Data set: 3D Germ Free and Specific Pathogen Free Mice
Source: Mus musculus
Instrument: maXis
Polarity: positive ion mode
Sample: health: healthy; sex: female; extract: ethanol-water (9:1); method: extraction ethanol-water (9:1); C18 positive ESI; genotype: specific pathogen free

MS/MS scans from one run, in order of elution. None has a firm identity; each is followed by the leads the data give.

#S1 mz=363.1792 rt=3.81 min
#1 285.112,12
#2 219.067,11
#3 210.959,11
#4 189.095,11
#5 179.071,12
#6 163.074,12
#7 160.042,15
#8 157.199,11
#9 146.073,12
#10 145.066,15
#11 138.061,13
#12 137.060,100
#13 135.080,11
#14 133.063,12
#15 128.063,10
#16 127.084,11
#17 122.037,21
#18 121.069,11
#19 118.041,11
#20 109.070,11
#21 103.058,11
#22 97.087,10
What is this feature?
Tentatively Secoisolariciresinol, COc1cc(CC(CO)C(CO)Cc2ccc(O)c(OC)c2)ccc1O or a related isomer (C20H26O6, [M+H]+).

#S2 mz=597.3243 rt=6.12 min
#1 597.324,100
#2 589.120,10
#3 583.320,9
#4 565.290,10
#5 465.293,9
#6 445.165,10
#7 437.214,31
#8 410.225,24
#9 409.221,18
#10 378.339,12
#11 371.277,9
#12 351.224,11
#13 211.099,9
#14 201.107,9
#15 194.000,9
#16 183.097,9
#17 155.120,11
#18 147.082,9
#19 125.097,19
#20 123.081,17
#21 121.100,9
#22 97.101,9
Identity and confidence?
Ion formula probably C29H50NaO11+. This spectrum alone may not be enough to confirm it.

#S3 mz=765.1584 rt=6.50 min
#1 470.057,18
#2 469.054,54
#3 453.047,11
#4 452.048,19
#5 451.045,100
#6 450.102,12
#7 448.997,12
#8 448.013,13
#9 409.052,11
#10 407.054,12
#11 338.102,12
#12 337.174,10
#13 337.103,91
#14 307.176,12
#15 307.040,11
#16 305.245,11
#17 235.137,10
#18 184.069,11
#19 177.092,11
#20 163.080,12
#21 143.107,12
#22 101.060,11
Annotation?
Low-mass fragments fit 143.107 C8H15O2+, 101.060 C5H9O2+. Formula: undetermined. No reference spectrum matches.

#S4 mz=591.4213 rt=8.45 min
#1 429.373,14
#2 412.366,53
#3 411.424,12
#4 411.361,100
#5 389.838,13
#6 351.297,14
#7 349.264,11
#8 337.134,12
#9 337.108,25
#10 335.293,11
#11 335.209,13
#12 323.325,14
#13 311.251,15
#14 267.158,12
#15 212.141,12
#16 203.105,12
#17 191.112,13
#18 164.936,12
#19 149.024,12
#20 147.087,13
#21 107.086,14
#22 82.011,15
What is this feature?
Ion formula probably C35H59O7+. A better scan would help confirm this.

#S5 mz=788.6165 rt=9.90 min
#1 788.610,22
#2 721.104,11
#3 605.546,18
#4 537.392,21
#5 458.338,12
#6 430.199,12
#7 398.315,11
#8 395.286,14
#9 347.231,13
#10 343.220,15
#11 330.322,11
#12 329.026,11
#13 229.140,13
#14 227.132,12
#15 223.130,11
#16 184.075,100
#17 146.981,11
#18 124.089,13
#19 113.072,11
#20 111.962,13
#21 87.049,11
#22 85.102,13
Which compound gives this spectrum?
Probably PC 36:1, C44H86NO8P, as [M+H]+.
Peaks:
85.102 C6H13+
184.075 C12H10NO+
227.132 C15H17NO+•
458.338 C25H49NO4P+
537.392 C28H58O7P+
788.610 precursor

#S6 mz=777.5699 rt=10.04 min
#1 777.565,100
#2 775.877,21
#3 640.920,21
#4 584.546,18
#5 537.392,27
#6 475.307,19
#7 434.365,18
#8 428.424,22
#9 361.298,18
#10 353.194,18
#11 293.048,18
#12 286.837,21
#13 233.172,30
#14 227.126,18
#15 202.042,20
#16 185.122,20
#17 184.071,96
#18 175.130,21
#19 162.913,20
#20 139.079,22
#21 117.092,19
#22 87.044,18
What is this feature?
Low-mass fragments fit 117.092 C6H13O2+, 87.044 C4H7O2+. Formula: undetermined. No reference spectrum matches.

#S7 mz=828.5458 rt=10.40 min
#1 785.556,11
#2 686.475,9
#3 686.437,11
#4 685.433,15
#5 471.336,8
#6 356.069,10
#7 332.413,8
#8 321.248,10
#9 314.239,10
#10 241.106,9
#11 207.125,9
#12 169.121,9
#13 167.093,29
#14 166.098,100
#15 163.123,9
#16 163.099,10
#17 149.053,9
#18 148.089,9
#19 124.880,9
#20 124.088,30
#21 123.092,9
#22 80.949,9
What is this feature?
Ion formula probably C46H80NNaO8P+. Another ion of the same compound would help confirm this.
Peaks:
166.098 C10H14O2+•

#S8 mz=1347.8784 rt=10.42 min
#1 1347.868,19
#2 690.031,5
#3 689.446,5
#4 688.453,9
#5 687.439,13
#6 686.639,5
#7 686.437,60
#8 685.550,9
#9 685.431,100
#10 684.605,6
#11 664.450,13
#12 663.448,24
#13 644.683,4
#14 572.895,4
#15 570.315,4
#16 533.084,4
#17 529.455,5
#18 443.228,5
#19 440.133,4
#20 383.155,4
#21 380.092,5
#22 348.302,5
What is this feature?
Ion formula probably C84H126NaO8P2+. Another ion of the same compound would help confirm this. Much of the strong signal is not assigned to this ion.
